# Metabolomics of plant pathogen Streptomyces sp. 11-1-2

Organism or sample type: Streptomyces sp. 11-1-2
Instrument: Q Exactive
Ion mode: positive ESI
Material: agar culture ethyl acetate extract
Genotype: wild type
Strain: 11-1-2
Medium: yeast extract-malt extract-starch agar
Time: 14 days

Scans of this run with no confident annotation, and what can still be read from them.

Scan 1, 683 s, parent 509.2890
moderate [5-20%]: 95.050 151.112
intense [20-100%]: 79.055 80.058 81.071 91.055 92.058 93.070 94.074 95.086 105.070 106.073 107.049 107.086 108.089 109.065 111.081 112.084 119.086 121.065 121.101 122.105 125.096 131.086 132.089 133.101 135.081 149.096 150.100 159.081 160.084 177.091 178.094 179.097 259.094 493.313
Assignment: By mass alone: 151.112 C10H15O+, 149.096 C10H13O+, 135.081 C9H11O+, 133.101 C10H13+, 131.086 C10H11+, 125.096 C8H13O+, 121.101 C9H13+, 121.065 C8H9O+, 119.086 C9H11+, 111.081 C7H11O+, 109.065 C7H9O+, 107.086 C8H11+, 107.049 C7H7O+, 105.070 C8H9+, 95.086 C7H11+, 95.050 C6H7O+, 93.070 C7H9+, 91.055 C7H7+. Often a marker: 91.055 (benzyl or tropylium); isomers are possible. Candidate ion formulas, none certain: C31H41O6+, score 0.36. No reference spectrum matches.

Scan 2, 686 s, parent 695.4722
moderate [5-20%]: 91.055 [C7H7+] 153.091 [C9H13O2+] 223.132 [C13H19O3+]
intense [20-100%]: 81.070 [C6H9+] 85.065 [C5H9O+] 93.070 [C7H9+] 95.086 [C7H11+] 97.065 [C6H9O+] 97.102 [C7H13+] 105.070 [C8H9+] 107.086 [C8H11+] 109.065 [C7H9O+] 109.102 [C8H13+] 111.081 [C7H11O+] 113.096 [C7H13O+] 119.086 [C9H11+] 121.101 [C9H13+] 123.081 [C8H11O+] 123.117 [C9H15+] 125.096 [C8H13O+] 129.091 [C7H13O2+] 133.101 [C10H13+] 135.081 [C9H11O+] 135.117 [C10H15+] 137.096 [C9H13O+] 147.117 [C11H15+] 149.096 [C10H13O+] 149.132 [C11H17+] 151.112 [C10H15O+] 153.127 [C10H17O+] 159.117 [C12H15+] 161.133 [C12H17+] 163.112 [C11H15O+] 169.122 [C10H17O2+] 177.127 [C12H17O+] 197.153 [C12H21O2+]
Assignment: Ion formula probably C39H67O10+. (p = 0.79).
Ranked candidates for C39H66O10 [M+H]+: CC1CC(C)C(O)(CO)OC1C1CC(C)C(C2(C)CCC(C3(C)CC(C)C4(OC(CC5CCC(C)C(C(C)C(=O)O)O5)CCC4C)O3)O2)O1 (5%); COC1CC(CC2CCC(C)C(C(C)C(=O)O)O2)OC2(OC(C)(C3CCC(C)(C4OC(C5OC(O)C(C)CC5C)CC4C)O3)CC2C)C1C (5%); CC(=CC(C)C(=O)O)CCC(O)CC1CC(O)C(C)C2(O1)OC(C)(C1CCC(C)(C3OC(C4OC(CO)C(C)CC4C)CC3C)O1)CC2C (4%); not listed (86%)

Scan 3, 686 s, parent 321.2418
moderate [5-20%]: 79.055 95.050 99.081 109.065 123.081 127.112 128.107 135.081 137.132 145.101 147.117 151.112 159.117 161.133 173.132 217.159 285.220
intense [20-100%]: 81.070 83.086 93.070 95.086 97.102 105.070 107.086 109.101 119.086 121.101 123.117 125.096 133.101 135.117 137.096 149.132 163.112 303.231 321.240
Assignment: Mass differences fit H2O to 303.231, 2 H2O to 285.220. By mass alone: 173.132 C13H17+, 163.112 C11H15O+, 161.133 C12H17+, 159.117 C12H15+, 151.112 C10H15O+, 149.132 C11H17+, 147.117 C11H15+, 145.101 C11H13+, 137.132 C10H17+, 137.096 C9H13O+, 135.117 C10H15+, 135.081 C9H11O+, 133.101 C10H13+, 128.107 C7H14NO+, 127.112 C8H15O+, 125.096 C8H13O+, 123.117 C9H15+, 123.081 C8H11O+, 121.101 C9H13+, 119.086 C9H11+, 109.101 C8H13+, 109.065 C7H9O+, 107.086 C8H11+, 105.070 C8H9+, 99.081 C6H11O+, 97.102 C7H13+, 95.086 C7H11+, 95.050 C6H7O+, 93.070 C7H9+, 83.086 C6H11+, 81.070 C6H9+. No formula scored well. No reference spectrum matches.

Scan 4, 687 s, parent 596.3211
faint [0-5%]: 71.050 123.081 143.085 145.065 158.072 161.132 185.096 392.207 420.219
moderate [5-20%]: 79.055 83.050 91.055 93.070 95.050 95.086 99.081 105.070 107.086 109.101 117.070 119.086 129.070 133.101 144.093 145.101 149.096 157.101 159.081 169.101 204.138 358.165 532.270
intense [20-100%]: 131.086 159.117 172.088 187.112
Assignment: Candidate ion formulas, none certain: C34H46NO8+, score 0.67. If right, neutral C34H45NO8, [M+H]+. Under C34H46NO8+: fragments: 532.270 C32H38NO6+, 358.165 C20H24NO5+, 204.138 C13H18NO+, 187.112 C13H15O+, 169.101 C13H13+, 161.132 C12H17+, 159.117 C12H15+, 159.081 C11H11O+, 157.101 C12H13+, 149.096 C10H13O+, 145.101 C11H13+, 133.101 C10H13+, 131.086 C10H11+, 129.070 C10H9+, 123.081 C8H11O+, 119.086 C9H11+, 117.070 C9H9+, 109.101 C8H13+, 107.086 C8H11+, 105.070 C8H9+, 99.081 C6H11O+, 95.086 C7H11+, 95.050 C6H7O+, 93.070 C7H9+, 91.055 C7H7+, 83.050 C5H7O+, 79.055 C6H7+, 71.050 C4H7O+. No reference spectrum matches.

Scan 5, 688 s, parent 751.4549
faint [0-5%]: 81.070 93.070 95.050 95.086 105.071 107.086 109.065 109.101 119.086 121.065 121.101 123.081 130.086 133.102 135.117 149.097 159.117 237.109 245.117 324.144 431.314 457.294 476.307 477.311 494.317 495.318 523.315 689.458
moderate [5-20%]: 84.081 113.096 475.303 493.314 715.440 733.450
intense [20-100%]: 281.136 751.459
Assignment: By mass alone: 159.117 C12H15+, 149.097 C10H13O+, 135.117 C10H15+, 133.102 C10H13+, 130.086 C6H12NO2+, 123.081 C8H11O+, 121.101 C9H13+, 121.065 C8H9O+, 119.086 C9H11+, 113.096 C7H13O+, 109.101 C8H13+, 107.086 C8H11+, 95.086 C7H11+, 93.070 C7H9+, 84.081 C5H10N+, 81.070 C6H9+. Often a marker: 84.081 (lysine or pipecolate immonium); isomers are possible. No formula scored well. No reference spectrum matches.

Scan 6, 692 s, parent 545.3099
moderate [5-20%]: 79.055 [C6H7+] 81.070 [C6H9+] 83.050 [C5H7O+] 91.055 [C7H7+] 95.050 [C6H7O+] 95.086 [C7H11+] 107.049 [C7H7O+] 109.065 [C7H9O+] 109.101 [C8H13+] 119.086 [C9H11+] 121.065 [C8H9O+] 123.081 [C8H11O+] 133.065 [C9H9O+] 133.101 [C10H13+] 135.081 [C9H11O+] 139.112 [C9H15O+] 151.075 [C9H11O2+] 159.117 [C12H15+] 161.132 [C12H17+] 163.112 [C11H15O+] 169.086 [C9H13O3+] 170.089 175.112 [C12H15O+] 195.102 [C11H15O3+] 207.138 [C13H19O2+] 459.308 461.324 483.282
intense [20-100%]: 93.070 [C7H9+] 105.070 [C8H9+] 107.086 [C8H11+] 121.101 [C9H13+] 131.086 [C10H11+] 149.096 [C10H13O+] 159.080 [C11H11O+] 177.091 [C11H13O2+]
Assignment: Ion formula probably C31H45O8+. (p = 0.65)

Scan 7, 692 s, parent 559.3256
faint [0-5%]: 111.081 127.112 135.117 137.060 [C8H9O2+] 147.080 151.076 [C9H11O2+] 153.127 [C10H17O+] 159.117 [C12H15+]
moderate [5-20%]: 79.055 [C6H7+] 81.070 [C6H9+] 91.055 [C7H7+] 95.050 [C6H7O+] 95.086 [C7H11+] 97.065 [C6H9O+] 107.049 [C7H7O+] 109.065 [C7H9O+] 109.102 [C8H13+] 119.086 [C9H11+] 121.065 [C8H9O+] 123.081 [C8H11O+] 125.096 [C8H13O+] 133.065 [C9H9O+] 133.101 [C10H13+] 135.080 [C9H11O+] 161.132 [C12H17+] 177.127 195.102 [C11H15O3+] 497.289 [C30H41O6+ loss of C2H6O2]
intense [20-100%]: 93.070 [C7H9+] 105.070 [C8H9+] 107.086 [C8H11+] 121.101 [C9H13+] 131.086 [C10H11+] 149.096 [C10H13O+] 159.080 [C11H11O+] 177.091 [C11H13O2+]
Assignment: Ion formula probably C32H47O8+. This ion alone may not settle the call. (p = 0.63)

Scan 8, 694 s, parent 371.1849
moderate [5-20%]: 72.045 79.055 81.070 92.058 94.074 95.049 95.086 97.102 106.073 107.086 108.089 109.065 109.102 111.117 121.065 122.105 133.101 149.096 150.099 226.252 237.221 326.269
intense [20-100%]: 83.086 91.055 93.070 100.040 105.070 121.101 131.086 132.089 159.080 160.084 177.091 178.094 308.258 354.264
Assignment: Ion formula probably C22H27O5+. Much of the strong signal is not assigned to this ion.

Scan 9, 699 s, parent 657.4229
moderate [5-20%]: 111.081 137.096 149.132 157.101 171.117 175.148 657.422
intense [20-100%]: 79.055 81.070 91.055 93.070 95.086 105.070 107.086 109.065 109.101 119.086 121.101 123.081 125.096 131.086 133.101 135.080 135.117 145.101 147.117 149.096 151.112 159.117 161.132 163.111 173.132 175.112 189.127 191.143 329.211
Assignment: By mass alone: 173.132 C13H17+, 161.132 C12H17+, 159.117 C12H15+, 157.101 C12H13+, 151.112 C10H15O+, 149.132 C11H17+, 149.096 C10H13O+, 147.117 C11H15+, 145.101 C11H13+, 137.096 C9H13O+, 135.117 C10H15+, 135.080 C9H11O+, 133.101 C10H13+, 131.086 C10H11+, 125.096 C8H13O+, 123.081 C8H11O+, 121.101 C9H13+, 119.086 C9H11+, 111.081 C7H11O+, 109.101 C8H13+, 109.065 C7H9O+, 107.086 C8H11+, 105.070 C8H9+, 95.086 C7H11+, 93.070 C7H9+, 91.055 C7H7+, 81.070 C6H9+, 79.055 C6H7+. Often a marker: 91.055 (benzyl or tropylium); isomers are possible. No formula scored well. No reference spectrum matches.

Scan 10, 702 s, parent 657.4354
moderate [5-20%]: 79.055 [C6H7+] 108.089 111.081 [C7H11O+] 131.086 [C10H11+] 145.101 [C11H13+] 151.112 [C10H15O+] 155.107 [C9H15O2+] 161.132 [C12H17+] 163.112 [C11H15O+] 175.148 [C13H19+] 383.314
intense [20-100%]: 81.070 [C6H9+] 93.070 [C7H9+] 95.086 [C7H11+] 105.070 [C8H9+] 107.086 [C8H11+] 109.065 [C7H9O+] 109.102 [C8H13+] 110.105 119.086 [C9H11+] 121.101 [C9H13+] 123.081 [C8H11O+] 123.117 [C9H15+] 125.096 [C8H13O+] 126.100 127.112 [C8H15O+] 133.101 [C10H13+] 135.080 [C9H11O+] 135.117 [C10H15+] 137.096 [C9H13O+] 147.117 [C11H15+] 149.096 [C10H13O+] 150.099 159.117 [C12H15+] 347.293 365.304
Assignment: Tentatively C=CC=CCCC1OC2CCC3(C)OC4C(O)CC5(C)OC(CCC=C(C)C(C)=CC=O)C(C)CC5OC4CC3OC2CCC1(C)O or a related isomer (C39H60O8, [M+H]+). (p = 0.50).
Ranked candidates for C39H60O8 [M+H]+: C=CC=CCCC1OC2CCC3(C)OC4C(O)CC5(C)OC(CCC=C(C)C(C)=CC=O)C(C)CC5OC4CC3OC2CCC1(C)O (20%); C=CC=CCCC1CC(C)(O)CC2OC3CC4OC5CC(C)C(CCC=C(C)C(C)=CC=O)OC5(C)CC(O)C4OC3(C)CCC2O1 (10%); not listed (70%)

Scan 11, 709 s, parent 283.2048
intense [20-100%]: 79.055 [C6H7+] 81.070 [C6H9+] 91.055 [C7H7+ loss of C13H20O] 93.070 [C7H9+ loss of C13H18O] 95.086 [C7H11+ loss of C13H16O] 105.070 [C8H9+ loss of C12H18O] 107.086 [C8H11+ loss of C12H16O] 109.101 [C8H13+ loss of C12H14O] 119.086 [C9H11+ loss of C11H16O] 121.101 [C9H13+ loss of C11H14O] 123.117 [C9H15+ loss of C11H12O] 125.096 [C8H13O+ loss of C12H14] 131.086 [C10H11+ loss of C10H16O] 133.101 [C10H13+ loss of C10H14O] 135.117 [C10H15+ loss of C10H12O] 143.086 [C11H11+ loss of C9H16O] 145.101 [C11H13+ loss of C9H14O] 147.117 [C11H15+ loss of C9H12O] 155.085 [C12H11+ loss of C8H16O] 157.101 [C12H13+ loss of C8H14O] 159.117 [C12H15+ loss of C8H12O] 161.133 [C12H17+ loss of C8H10O] 169.101 [C13H13+ loss of C7H14O] 171.117 [C13H15+ loss of C7H12O] 173.133 [C13H17+ loss of C7H10O] 183.117 [C14H15+ loss of C6H12O] 185.133 [C14H17+ loss of C6H10O] 187.148 [C14H19+ loss of C6H8O] 197.133 [C15H17+ loss of C5H10O] 199.149 [C15H19+ loss of C5H8O] 211.148 [C16H19+ loss of C4H8O] 213.164 [C16H21+ loss of C4H6O] 225.164 [C17H21+ loss of C3H6O] 227.179 [C17H23+ loss of C3H4O] 239.180 [C18H23+ loss of C2H4O] 267.211
Assignment: Composition C20H27O+; not identified further. (p = 1.00)

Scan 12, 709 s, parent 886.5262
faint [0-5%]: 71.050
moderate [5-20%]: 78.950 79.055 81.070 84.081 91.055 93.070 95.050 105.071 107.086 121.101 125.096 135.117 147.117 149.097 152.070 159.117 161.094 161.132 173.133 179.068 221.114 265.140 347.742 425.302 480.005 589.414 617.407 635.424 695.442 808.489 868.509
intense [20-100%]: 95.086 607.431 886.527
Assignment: By mass alone: 173.133 C13H17+, 161.132 C12H17+, 159.117 C12H15+, 149.097 C10H13O+, 147.117 C11H15+, 135.117 C10H15+, 125.096 C8H13O+, 121.101 C9H13+, 107.086 C8H11+, 95.086 C7H11+, 95.050 C6H7O+, 93.070 C7H9+, 91.055 C7H7+, 79.055 C6H7+. Often a marker: 91.055 (benzyl or tropylium); isomers are possible. No formula scored well. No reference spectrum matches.

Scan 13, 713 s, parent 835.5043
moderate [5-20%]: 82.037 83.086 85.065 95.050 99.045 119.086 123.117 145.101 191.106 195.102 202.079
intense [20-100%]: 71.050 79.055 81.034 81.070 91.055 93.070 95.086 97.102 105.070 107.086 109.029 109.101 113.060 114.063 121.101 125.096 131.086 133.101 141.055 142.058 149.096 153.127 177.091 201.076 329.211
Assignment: By mass alone: 153.127 C10H17O+, 149.096 C10H13O+, 145.101 C11H13+, 141.055 C7H9O3+, 133.101 C10H13+, 131.086 C10H11+, 125.096 C8H13O+, 123.117 C9H15+, 121.101 C9H13+, 119.086 C9H11+, 113.060 C6H9O2+, 109.101 C8H13+, 109.029 C6H5O2+, 107.086 C8H11+, 105.070 C8H9+, 99.045 C5H7O2+, 97.102 C7H13+, 95.086 C7H11+, 95.050 C6H7O+, 93.070 C7H9+, 91.055 C7H7+, 83.086 C6H11+, 81.070 C6H9+, 81.034 C5H5O+. Often a marker: 91.055 (benzyl or tropylium); isomers are possible. No formula scored well. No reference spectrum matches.

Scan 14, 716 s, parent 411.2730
moderate [5-20%]: 79.055 [C6H7+] 81.070 [C6H9+] 97.065 [C6H9O+] 97.102 [C7H13+] 105.070 [C8H9+] 109.065 [C7H9O+] 109.102 [C8H13+] 119.086 [C9H11+] 121.065 [C8H9O+] 121.101 [C9H13+] 133.101 [C10H13+] 137.096 [C9H13O+] 151.075 [C9H11O2+] 159.117 [C12H15+] 161.132 [C12H17+] 163.112 [C11H15O+] 165.127 [C11H17O+] 167.107 [C10H15O2+] 179.107 [C11H15O2+] 205.122 [C13H17O2+] 225.147 233.154 [C15H21O2+ loss of C8H18O4] 321.206 [C19H29O4+ loss of C4H10O2] 379.248 [C22H35O5+ loss of CH4O]
intense [20-100%]: 93.070 [C7H9+] 95.086 [C7H11+] 107.086 [C8H11+] 113.060 [C6H9O2+] 123.081 [C8H11O+] 125.096 [C8H13O+] 135.080 [C9H11O+] 153.091 [C9H13O2+] 155.107 [C9H15O2+] 177.127 [C12H17O+] 185.117 [C10H17O3+] 237.148 [C14H21O3+ loss of C9H18O3]
Assignment: Ion formula probably C23H39O6+. (p = 0.77)

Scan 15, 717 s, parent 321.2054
moderate [5-20%]: 79.055 [C6H7+] 109.065 [C7H9O+] 121.065 [C8H9O+] 125.060 [C7H9O2+ loss of C12H20O2] 135.080 [C9H11O+ loss of C10H18O3] 137.096 [C9H13O+ loss of C10H16O3] 147.117 [C11H15+ loss of C8H14O4] 149.096 [C10H13O+ loss of C9H16O3] 151.148 [C11H19+ loss of C8H10O4] 159.117 [C12H15+ loss of C7H14O4] 173.132 [C13H17+ loss of C6H12O4] 275.201 [C18H27O2+ loss of CH2O2] 303.232
intense [20-100%]: 81.070 [C6H9+] 83.086 [C6H11+] 93.070 [C7H9+] 95.086 [C7H11+] 97.102 [C7H13+] 105.070 [C8H9+] 107.086 [C8H11+] 109.102 [C8H13+] 119.086 [C9H11+] 121.101 [C9H13+] 123.081 [C8H11O+ loss of C11H18O3] 123.117 [C9H15+ loss of C10H14O4] 125.096 [C8H13O+ loss of C11H16O3] 127.039 [C6H7O3+ loss of C13H22O] 133.101 [C10H13+ loss of C9H16O4] 135.117 [C10H15+ loss of C9H14O4] 137.132 [C10H17+ loss of C9H12O4] 149.132 [C11H17+ loss of C8H12O4] 161.132 [C12H17+ loss of C7H12O4] 175.148 [C13H19+ loss of C6H10O4] 177.164 [C13H21+ loss of C6H8O4] 303.195 [C19H27O3+ loss of H2O] 321.205 [C19H29O4+ (precursor)]
Assignment: Ion formula probably C19H29O4+. A better scan would help confirm this. (p = 0.74)
